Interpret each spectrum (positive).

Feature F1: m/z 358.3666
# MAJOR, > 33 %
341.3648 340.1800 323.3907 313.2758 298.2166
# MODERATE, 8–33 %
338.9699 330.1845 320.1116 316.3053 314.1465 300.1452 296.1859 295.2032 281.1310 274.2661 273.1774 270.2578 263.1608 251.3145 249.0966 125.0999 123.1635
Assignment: Ion formula probably C22H48NO2+. Much of the strong signal is not assigned to this ion. RT = 0.1 min

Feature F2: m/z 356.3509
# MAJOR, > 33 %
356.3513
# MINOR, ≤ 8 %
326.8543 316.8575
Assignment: Ion formula probably C22H46NO2+. A better scan would help confirm this. RT = 0.1 min

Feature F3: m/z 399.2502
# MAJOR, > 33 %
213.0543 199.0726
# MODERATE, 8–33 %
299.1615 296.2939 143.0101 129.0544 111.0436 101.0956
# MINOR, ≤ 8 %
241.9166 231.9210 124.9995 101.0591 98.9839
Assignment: [M+H]+ of C18H39O7P, probably Tri(butoxyethyl)phosphate, CCCCOCCOP(=O)(OCCOCCCC)OCCOCCCC. Likely class: Organic phosphoric acids and derivatives. RT = 0.1 min.
Candidates for C18H39O7P [M+H]+, with the chance of each: Tri(butoxyethyl)phosphate, CCCCOCCOP(=O)(OCCOCCCC)OCCOCCCC: 0.88 | not listed: 0.12
Annotated peaks: 98.9839: H4O4P+ | 101.0956: C6H13O+ | 111.0436: C6H7O2+ | 124.9995: C2H6O4P+ | 129.0544: C6H9O3+ | 143.0101: C2H8O5P+ | 199.0726: C6H16O5P+ | 299.1615: C12H28O6P+ (loss of C6H12O)

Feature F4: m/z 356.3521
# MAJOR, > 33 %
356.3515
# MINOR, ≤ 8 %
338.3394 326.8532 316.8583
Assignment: Ion formula probably C22H46NO2+. RT = 0.3 min

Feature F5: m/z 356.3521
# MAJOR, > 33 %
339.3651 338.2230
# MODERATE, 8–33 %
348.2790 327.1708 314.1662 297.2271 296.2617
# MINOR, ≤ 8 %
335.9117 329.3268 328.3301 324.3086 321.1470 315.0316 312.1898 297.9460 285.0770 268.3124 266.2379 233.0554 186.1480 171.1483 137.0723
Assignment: Ion formula probably C22H46NO2+. A better scan would help confirm this. Much of the strong signal is not assigned to this ion. RT = 0.3 min

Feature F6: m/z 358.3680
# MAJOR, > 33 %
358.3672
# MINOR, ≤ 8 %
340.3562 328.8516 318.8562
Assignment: Ion formula probably C22H48NO2+. RT = 0.3 min

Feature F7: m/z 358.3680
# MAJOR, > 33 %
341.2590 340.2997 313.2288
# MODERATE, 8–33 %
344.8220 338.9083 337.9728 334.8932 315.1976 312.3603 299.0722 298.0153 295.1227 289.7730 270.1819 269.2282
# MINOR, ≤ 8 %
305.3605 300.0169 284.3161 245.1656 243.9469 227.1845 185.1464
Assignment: Ion formula probably C22H48NO2+. A better scan would help confirm this. Much of the strong signal is not assigned to this ion. RT = 0.3 min

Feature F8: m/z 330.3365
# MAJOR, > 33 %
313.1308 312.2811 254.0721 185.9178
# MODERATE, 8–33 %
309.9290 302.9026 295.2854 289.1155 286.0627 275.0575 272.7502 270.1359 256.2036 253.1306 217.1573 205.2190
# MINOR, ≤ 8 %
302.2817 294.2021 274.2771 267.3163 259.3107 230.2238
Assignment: Ion formula probably C20H44NO2+. Much of the strong signal is not assigned to this ion. RT = 0.3 min

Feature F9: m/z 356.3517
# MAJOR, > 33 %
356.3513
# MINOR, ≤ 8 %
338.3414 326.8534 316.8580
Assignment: Ion formula C22H46NO2+; adduct and structure open. RT = 0.5 min

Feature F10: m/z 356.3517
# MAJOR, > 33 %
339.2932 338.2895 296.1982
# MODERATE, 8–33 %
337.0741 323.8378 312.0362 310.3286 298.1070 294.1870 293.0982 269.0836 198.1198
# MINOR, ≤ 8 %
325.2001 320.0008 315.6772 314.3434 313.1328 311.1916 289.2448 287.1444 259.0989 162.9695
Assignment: Ion formula probably C22H46NO2+. Much of the strong signal is not assigned to this ion. RT = 0.5 min

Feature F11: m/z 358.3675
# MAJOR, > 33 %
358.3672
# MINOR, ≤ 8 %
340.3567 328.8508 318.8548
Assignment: Ion formula probably C22H48NO2+. RT = 0.5 min

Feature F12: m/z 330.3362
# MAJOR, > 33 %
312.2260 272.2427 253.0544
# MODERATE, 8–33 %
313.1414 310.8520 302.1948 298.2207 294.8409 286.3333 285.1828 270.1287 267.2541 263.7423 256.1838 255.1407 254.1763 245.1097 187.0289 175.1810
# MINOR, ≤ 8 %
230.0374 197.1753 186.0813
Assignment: Ion formula probably C20H44NO2+. Much of the strong signal is not assigned to this ion. RT = 0.5 min

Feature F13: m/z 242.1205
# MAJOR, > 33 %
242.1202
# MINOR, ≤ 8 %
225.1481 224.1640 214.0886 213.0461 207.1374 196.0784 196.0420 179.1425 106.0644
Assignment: Ion formula probably C12H20NO2S+. This spectrum alone may not be enough to confirm it. RT = 0.6 min

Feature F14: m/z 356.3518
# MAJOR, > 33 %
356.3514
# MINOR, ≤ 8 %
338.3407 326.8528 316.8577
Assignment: Ion formula C22H46NO2+; adduct and structure open. RT = 0.7 min

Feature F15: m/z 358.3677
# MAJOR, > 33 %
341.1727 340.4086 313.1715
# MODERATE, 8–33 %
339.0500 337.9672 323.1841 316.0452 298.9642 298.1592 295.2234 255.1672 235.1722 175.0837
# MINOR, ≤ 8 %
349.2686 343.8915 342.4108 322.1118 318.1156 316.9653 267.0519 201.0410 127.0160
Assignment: Ion formula probably C22H48NO2+. Much of the strong signal is not assigned to this ion. RT = 0.7 min

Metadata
Source given for the study: soil microbial community
Acquired on: LTQ Orbitrap Velos Pro
Study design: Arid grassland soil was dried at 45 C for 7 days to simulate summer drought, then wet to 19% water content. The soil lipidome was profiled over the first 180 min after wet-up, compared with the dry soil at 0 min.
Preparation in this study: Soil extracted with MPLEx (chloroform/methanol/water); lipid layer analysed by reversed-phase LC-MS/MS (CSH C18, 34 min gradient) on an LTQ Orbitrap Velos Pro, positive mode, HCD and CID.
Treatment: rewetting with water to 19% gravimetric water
Material: arid grassland soil
Method: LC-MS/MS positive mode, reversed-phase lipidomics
Time: 20 min after wet-up
Title: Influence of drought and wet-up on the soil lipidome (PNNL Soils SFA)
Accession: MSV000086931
